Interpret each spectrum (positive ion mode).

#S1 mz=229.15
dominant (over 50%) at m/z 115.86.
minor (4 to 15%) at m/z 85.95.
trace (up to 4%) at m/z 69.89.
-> Ion formula probably C11H21N2O3+. This spectrum alone may not be enough to confirm it. Elutes at 31.2 min. Collision energy 35.

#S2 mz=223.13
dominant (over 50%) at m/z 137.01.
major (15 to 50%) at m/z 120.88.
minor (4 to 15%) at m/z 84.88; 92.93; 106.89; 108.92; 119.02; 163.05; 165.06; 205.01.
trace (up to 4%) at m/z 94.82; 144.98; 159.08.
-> Ion formula probably C13H19O3+. This spectrum alone may not be enough to confirm it. Elutes at 33.5 min. Collision energy 35.

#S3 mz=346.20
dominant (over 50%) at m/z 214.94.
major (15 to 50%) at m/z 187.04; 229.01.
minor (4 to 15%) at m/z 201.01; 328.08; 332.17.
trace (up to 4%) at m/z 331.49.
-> Ion formula probably C15H28N3O6+. This spectrum alone may not be enough to confirm it. Elutes at 37.1 min. Collision energy 35.

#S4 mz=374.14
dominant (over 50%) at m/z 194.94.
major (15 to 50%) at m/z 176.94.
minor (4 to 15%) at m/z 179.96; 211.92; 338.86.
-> Ion formula probably C16H24NO9+. This spectrum alone may not be enough to confirm it. Elutes at 37.7 min. Collision energy 35.

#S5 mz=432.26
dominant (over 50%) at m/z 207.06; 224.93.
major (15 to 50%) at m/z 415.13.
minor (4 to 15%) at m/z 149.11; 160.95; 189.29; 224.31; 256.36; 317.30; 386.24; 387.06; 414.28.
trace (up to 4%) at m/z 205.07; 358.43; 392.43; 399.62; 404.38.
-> Ion formula probably C21H38NO8+. This spectrum alone may not be enough to confirm it. Elutes at 39.2 min. Collision energy 35.

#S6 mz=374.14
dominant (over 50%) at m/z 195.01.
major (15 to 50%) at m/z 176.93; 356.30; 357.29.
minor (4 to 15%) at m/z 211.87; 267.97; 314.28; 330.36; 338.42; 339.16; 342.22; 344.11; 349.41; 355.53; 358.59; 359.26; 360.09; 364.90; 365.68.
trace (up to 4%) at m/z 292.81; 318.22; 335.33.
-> Ion formula probably C16H24NO9+. This spectrum alone may not be enough to confirm it. Elutes at 39.5 min. Collision energy 35.

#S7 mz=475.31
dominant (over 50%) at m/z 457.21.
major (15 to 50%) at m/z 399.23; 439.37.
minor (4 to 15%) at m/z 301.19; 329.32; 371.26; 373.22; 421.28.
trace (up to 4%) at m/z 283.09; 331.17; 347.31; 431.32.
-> Ion formula probably C28H43O6+. This spectrum alone may not be enough to confirm it. Elutes at 41.2 min. Collision energy 35.

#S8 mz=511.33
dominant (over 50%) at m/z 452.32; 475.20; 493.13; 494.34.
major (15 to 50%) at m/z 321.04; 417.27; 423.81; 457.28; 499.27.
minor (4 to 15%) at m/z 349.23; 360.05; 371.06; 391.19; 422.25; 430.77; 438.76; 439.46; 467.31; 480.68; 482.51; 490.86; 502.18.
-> Ion formula probably C26H48NaO8+. This spectrum alone may not be enough to confirm it. Elutes at 41.2 min. Collision energy 35.

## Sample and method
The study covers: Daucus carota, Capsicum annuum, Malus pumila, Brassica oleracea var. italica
Acquired on: LTQ-FT (Thermo Fisher Scientific)
This injection: organism: Spinacia oleracea; tissue: shoot; isolate: KDRI2022_SE62_KP013
Study: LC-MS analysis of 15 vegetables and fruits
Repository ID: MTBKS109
